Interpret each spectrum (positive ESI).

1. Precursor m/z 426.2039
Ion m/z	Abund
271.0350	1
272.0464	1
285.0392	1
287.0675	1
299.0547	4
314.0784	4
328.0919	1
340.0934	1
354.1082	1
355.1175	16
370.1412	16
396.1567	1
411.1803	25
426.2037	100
Mass differences fit C4H8 to 370.1412. Candidate ion formulas, none certain: C23H28N3O5+ 0.13. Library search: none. Elutes at 9.7 min.

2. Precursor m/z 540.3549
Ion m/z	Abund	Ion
100.1122	5	C6H14N+
101.0597	3
106.0653	62	C7H8N+
132.0448	2
156.1385	13	C9H18NO+
174.1491	4	C9H20NO2+
199.1232	100	C13H15N2+
225.1025	3
287.1759	5	C17H23N2O2+
305.1866	5	C17H25N2O3+
324.2075	28	C20H26N3O+
380.2339	63	C23H30N3O2+
398.2442	32	C23H32N3O3+
505.3179	10	C30H41N4O3+ (loss of H2O + NH3)
Ion formula probably C30H46N5O4+. Elutes at 9.6 min.

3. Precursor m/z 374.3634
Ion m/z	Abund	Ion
88.0758	4	C4H10NO+
90.9767	3
91.8904	1
109.1013	1	C8H13+
114.0914	3	C6H12NO+
132.1019	11	C6H14NO2+
150.1128	13	C6H16NO3+
277.2176	2
295.2275	3
321.2431	1
330.3370	4	C20H44NO2+ (loss of C2H4O)
336.2507	2
339.2525	6
374.3634	100	precursor
Ion formula probably C22H48NO3+. Elutes at 9.7 min.

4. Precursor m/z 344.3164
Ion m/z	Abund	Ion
79.0913	3
80.9482	6
88.0758	10	C4H10NO+
89.0597	3
95.0855	4	C7H11+
101.0597	3
102.0914	6	C5H12NO+
115.0755	83	C6H11O2+
170.1178	8	C9H16NO2+
241.2361	7
256.2636	71	C16H34NO+ (loss of C4H8O2)
316.3233	4
316.3638	4
344.3165	100	precursor
C20H42NO3+; most likely C20H41NO3 as [M+H]+. No structure assigned. Elutes at 9.5 min.

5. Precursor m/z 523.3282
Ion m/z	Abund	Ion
100.1122	7	C6H14N+
106.0653	65	C7H8N+
156.1386	14	C9H18NO+
174.1490	4	C9H20NO2+
199.1232	100	C13H15N2+
225.1025	4
287.1765	6	C17H23N2O2+
305.1853	3
324.2075	25	C20H26N3O+
380.2339	52	C23H30N3O2+
381.3300	3
398.2443	19	C23H32N3O3+
493.2918	3
505.3189	5	C30H41N4O3+ (loss of H2O)
Ion formula probably C30H43N4O4+. Another ion of the same compound would help confirm this. Elutes at 9.6 min.

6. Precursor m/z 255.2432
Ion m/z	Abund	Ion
95.0856	17	C7H11+
99.0804	13	C6H11O+
107.0855	12	C8H11+
109.1015	17	C8H13+
121.1012	38	C9H13+
123.0806	28	C8H11O+
137.0961	10	C9H13O+
139.1116	10	C9H15O+
191.1792	13	C14H23+ (loss of CH8N2O)
201.1638	14
210.1855	71	C13H24NO+ (loss of C2H7N)
237.1856	43
238.2171	40	C15H28NO+ (loss of NH3)
255.2434	100	precursor
Ion formula probably C15H31N2O+. The call may need more than this one scan. Elutes at 9.2 min.

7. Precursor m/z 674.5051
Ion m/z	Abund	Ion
89.0600	4	C4H9O2+
97.0649	5	C6H9O+
99.0806	5	C6H11O+
101.0963	4
115.0754	21	C6H11O2+
117.0911	100	C6H13O2+
133.0862	5	C6H13O3+
157.1224	5	C9H17O2+
175.1331	47	C9H19O3+
233.1746	16	C12H25O4+
376.6697	4
435.3033	4
533.4623	5
585.5081	4
[M+NH4]+ of C33H68O12; best candidate, uncertain: PPG (11), CC(O)COC(C)COC(C)COC(C)COC(C)COC(C)COC(C)COC(C)COC(C)COC(C)COC(C)CO. Likely class: Organooxygen compounds. Elutes at 9.5 min.
Structure candidates for C33H68O12 [M+NH4]+, most likely first: PPG (11), CC(O)COC(C)COC(C)COC(C)COC(C)COC(C)COC(C)COC(C)COC(C)COC(C)COC(C)CO, p=70%; not listed, p=30%

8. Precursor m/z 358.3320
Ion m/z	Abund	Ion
87.0442	54	C4H7O2+
88.0759	18	C4H10NO+
95.0490	2
95.0856	3	C7H11+
109.0644	2
109.1017	3	C8H13+
148.0965	4	C6H14NO3+
272.2946	3	C17H38NO+ (loss of C4H6O2)
283.3111	4
291.1959	2
298.3111	30	C19H40NO+ (loss of C2H4O2)
316.3076	3
316.3470	4
358.3320	100	precursor
Ion formula probably C21H44NO3+. Elutes at 9.8 min.
Structure candidates for C21H43NO3 [M+H]+, most likely first: CCCCCCCCCCCCCCCN(CCO)CCOC(C)=O (in silico), p=10%; not listed, p=90%

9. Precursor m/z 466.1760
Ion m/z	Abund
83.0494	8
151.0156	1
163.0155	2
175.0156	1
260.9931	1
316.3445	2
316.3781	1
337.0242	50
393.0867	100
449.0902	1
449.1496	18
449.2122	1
Mass differences fit NH3 to 449.1496. Fragments with one fitting formula: 83.0494 C5H7O+. Candidate ion formulas, none certain: C19H34NO8P2+ 0.22. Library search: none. Elutes at 8.9 min.

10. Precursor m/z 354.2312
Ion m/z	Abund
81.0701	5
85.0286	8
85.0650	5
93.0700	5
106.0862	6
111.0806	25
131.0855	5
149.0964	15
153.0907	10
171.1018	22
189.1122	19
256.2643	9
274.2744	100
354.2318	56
Mass differences fit SO3 to 274.2744. Fragments with one fitting formula: 149.0964 C10H13O+, 131.0855 C10H11+, 111.0806 C7H11O+, 106.0862 C4H12NO2+, 85.0650 C5H9O+, 85.0286 C4H5O2+. Candidate ion formulas, none certain: C16H36NO5S+ 0.25. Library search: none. Elutes at 8.9 min.

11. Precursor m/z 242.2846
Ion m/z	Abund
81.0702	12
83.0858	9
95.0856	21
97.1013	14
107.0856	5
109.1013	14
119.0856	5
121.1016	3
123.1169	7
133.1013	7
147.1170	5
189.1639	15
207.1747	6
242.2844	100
Ion formula probably C16H36N+. Elutes at 9.7 min.

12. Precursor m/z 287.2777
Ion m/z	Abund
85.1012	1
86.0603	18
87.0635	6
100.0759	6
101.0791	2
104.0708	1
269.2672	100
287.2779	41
Composition C17H36NO2+; not identified further. What was isolated is the M+1 isotope of that ion. Elutes at 8.7 min.

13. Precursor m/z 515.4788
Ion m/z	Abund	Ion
81.0701	2
88.0759	3
95.0856	3
102.0915	2
109.1014	2
133.1013	1
175.1482	3
210.1855	8	C13H24NO+
225.1850	2
242.2117	42	C14H28NO2+
256.2638	100	C16H34NO+
270.2791	2
274.2743	9	C16H36NO2+
483.4526	12	C29H59N2O3+ (loss of CH4O)
Ion formula probably C30H63N2O4+. Elutes at 9.8 min.

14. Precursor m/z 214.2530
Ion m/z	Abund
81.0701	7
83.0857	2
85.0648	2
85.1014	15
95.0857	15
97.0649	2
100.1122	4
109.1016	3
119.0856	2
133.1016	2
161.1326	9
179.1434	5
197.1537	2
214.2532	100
C14H32N+; most likely C14H31N as [M+H]+. No structure assigned. Elutes at 9.4 min.

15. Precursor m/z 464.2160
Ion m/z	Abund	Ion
80.9483	4
239.0650	7
240.0591	19	C13H10N3S+
256.2640	8
313.8612	4
330.1066	95	C20H16N3S+
331.1141	100	C20H17N3S+•
371.1036	6
373.1612	60	C23H23N3S+•
421.1617	62	C27H23N3S+•
422.1702	20	C27H24N3S+ (loss of C3H6)
464.2169	50	precursor
C30H30N3S+; most likely C30H29N3S as [M+H]+. No structure assigned. Elutes at 9.5 min.

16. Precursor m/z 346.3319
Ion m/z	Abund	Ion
80.9480	5
87.0441	5	C4H7O2+
88.0758	7	C4H10NO+
91.8929	4
97.0649	4	C6H9O+
102.0913	7	C5H12NO+
151.1122	6	C10H15O+
249.1864	4
267.1967	9
270.2790	6	C17H36NO+ (loss of C3H8O2)
284.2952	40	C18H38NO+ (loss of C2H6O2)
311.2213	14
328.3217	4	C20H42NO2+ (loss of H2O)
346.3322	100	precursor
C20H44NO3+; most likely C20H43NO3 as [M+H]+. No structure assigned. Elutes at 9.3 min.

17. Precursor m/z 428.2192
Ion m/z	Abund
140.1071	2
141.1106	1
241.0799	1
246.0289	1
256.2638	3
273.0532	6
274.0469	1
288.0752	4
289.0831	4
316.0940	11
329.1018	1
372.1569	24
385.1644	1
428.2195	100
Mass differences fit C4H8 to 372.1569. Fragments with one fitting formula: 140.1071 C8H14NO+. Candidate ion formulas, none certain: C23H30N3O5+ 0.10. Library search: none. Elutes at 9.6 min.

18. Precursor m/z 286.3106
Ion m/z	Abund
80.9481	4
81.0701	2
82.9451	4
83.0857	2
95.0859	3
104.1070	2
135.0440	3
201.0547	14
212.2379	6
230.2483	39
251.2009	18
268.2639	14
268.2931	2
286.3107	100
C18H40NO+; most likely C18H39NO as [M+H]+. No structure assigned. Elutes at 9.4 min.

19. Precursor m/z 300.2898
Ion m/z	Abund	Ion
85.1014	2
86.0602	6	C4H8NO+
95.0856	1
100.0758	15	C5H10NO+
118.0864	1
118.1228	3
214.1805	2
226.2529	1
244.2637	11	C15H34NO+ (loss of C3H4O)
282.2796	100	C18H36NO+ (loss of H2O)
300.2902	30	precursor
A weak lead: SPB 18:1;O2, C18H37NO2, [M+H]+. Elutes at 9.4 min.

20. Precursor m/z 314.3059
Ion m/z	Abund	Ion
83.0858	1	C6H11+
85.1012	1	C6H13+
88.0757	2	C4H10NO+
95.0854	2	C7H11+
106.0865	2	C4H12NO2+
114.0916	5	C6H12NO+
132.1020	12	C6H14NO2+
142.1593	14	C9H20N+
143.1627	13
172.1699	17	C10H22NO+
173.1732	18
269.2678	1
279.1949	1
314.3065	100	precursor
Ion formula probably C19H40NO2+. Elutes at 9.1 min.

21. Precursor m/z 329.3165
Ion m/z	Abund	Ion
80.9478	1
95.0855	1
98.9843	26
109.1015	1
174.9923	2
177.0925	1
201.1275	1
267.1952	2
268.2639	100	C17H34NO+ (loss of C2H7NO)
311.2244	1
329.3169	12	precursor
[M+H]+ of C19H40N2O2; probably N,N-dimethyl-3-(tetradecanoylamino)propan-1-amine oxide, CCCCCCCCCCCCCC(=O)NCCC[N+](C)(C)[O-] or a near isomer. Likely class: Fatty Acyls. Elutes at 9.3 min.
Structure candidates for C19H40N2O2 [M+H]+, most likely first: N,N-dimethyl-3-(tetradecanoylamino)propan-1-amine oxide, CCCCCCCCCCCCCC(=O)NCCC[N+](C)(C)[O-], p=78%; not listed, p=22%

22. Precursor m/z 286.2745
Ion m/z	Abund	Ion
86.0602	6	C4H8NO+
100.0757	16	C5H10NO+
118.0863	2
268.2637	100	C17H34NO+ (loss of H2O)
286.2743	31	precursor
C17H36NO2+; most likely C17H35NO2 as [M+H]+. No structure assigned. Elutes at 9.0 min.

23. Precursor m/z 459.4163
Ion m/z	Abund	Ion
80.9484	5
95.0858	8	C7H11+
109.1011	8	C8H13+
123.0805	6	C8H11O+
137.0963	13	C9H13O+
154.1227	9	C9H16NO+
186.1490	37	C10H20NO2+
216.2399	5
256.2638	100	C16H34NO+
274.2740	16	C16H36NO2+
403.2057	10
427.3899	11	C25H51N2O3+ (loss of CH4O)
Ion formula probably C26H55N2O4+. Elutes at 9.2 min.

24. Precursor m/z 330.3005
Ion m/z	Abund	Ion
80.9481	2
87.0442	7	C4H7O2+
88.0759	9	C4H10NO+
98.9843	32
101.0599	67	C5H9O2+
102.0914	6	C5H12NO+
109.1014	3	C8H13+
174.9928	2
176.9899	2
255.2797	2
256.2638	56	C16H34NO+ (loss of C3H6O2)
270.2800	3	C17H36NO+ (loss of C2H4O2)
274.2751	2
330.3008	100	precursor
Ion formula probably C19H40NO3+. Elutes at 9.2 min.

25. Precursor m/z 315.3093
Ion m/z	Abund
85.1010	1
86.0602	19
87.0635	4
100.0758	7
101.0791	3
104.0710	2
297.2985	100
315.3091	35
Composition C19H40NO2+; not identified further. What was isolated is the M+1 isotope of that ion. Elutes at 9.6 min.

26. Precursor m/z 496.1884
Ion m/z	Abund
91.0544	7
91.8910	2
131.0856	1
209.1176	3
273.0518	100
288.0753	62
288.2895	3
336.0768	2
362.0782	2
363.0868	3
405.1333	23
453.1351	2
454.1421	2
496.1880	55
Fragments with one fitting formula: 91.0544 C7H7+. Candidate ion formulas, none certain: C27H31NO6P+ 0.35. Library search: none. Elutes at 9.7 min.

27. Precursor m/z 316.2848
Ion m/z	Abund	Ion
87.0442	68	C4H7O2+
88.0758	8	C4H10NO+
102.0915	7	C5H12NO+
230.2481	6	C14H32NO+ (loss of C4H6O2)
256.2638	61	C16H34NO+ (loss of C2H4O2)
274.2742	2
316.2851	100	precursor
[M+H]+ of C18H37NO3; a weak lead is 2-[dodecyl(2-hydroxyethyl)amino]ethyl acetate, CCCCCCCCCCCCN(CCO)CCOC(C)=O or something close to it. Elutes at 8.8 min.
Structure candidates for C18H37NO3 [M+H]+, most likely first: 2-[dodecyl(2-hydroxyethyl)amino]ethyl acetate, CCCCCCCCCCCCN(CCO)CCOC(C)=O, p=59%; not listed, p=41%

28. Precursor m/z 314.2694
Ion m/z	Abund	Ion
81.0701	7	C6H9+
83.0857	8	C6H11+
95.0856	17	C7H11+
97.1013	8	C7H13+
109.1013	14	C8H13+
119.0857	6	C9H11+
133.1013	6	C10H13+
147.1169	4	C11H15+
151.1483	4
175.1483	35
193.1589	24
211.1695	14	C13H23O2+
228.1962	100	C13H26NO2+ (loss of C5H10O)
229.1801	4
Ion formula probably C18H36NO3+. The call may need more than this one scan. Elutes at 9.8 min.

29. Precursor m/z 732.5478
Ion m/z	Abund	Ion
87.0442	2
91.8924	4
97.0650	4	C6H9O+
99.0805	5	C6H11O+
101.0962	3
115.0753	13	C6H11O2+
117.0911	100	C6H13O2+
175.1331	42	C9H19O3+
184.0734	5
233.1748	15	C12H25O4+
314.3734	2
316.2319	2
321.8008	2
692.9479	3
Likely PPG (12), CC(O)COC(C)COC(C)COC(C)COC(C)COC(C)COC(C)COC(C)COC(C)COC(C)COC(C)COC(C)CO (C36H74O13, [M+NH4]+). Likely class: Organooxygen compounds. Elutes at 9.8 min.
Structure candidates for C36H74O13 [M+NH4]+, most likely first: PPG (12), CC(O)COC(C)COC(C)COC(C)COC(C)COC(C)COC(C)COC(C)COC(C)COC(C)COC(C)COC(C)CO, p=89%; not listed, p=11%

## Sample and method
Species: Pseudo-nitzschia cuspidata
Instrument: Q Exactive
Study design: Cultures of the diatom Pseudo-nitzschia cuspidata treated with jasmonic acid were analysed by LC-MS on a Q Exactive, alongside domoic acid and related standards, blanks and QC runs.
Method: Q Exactive
Treatment: jasmonic acid
Data set: 220420 PcuspJA EnvMetabOrbi
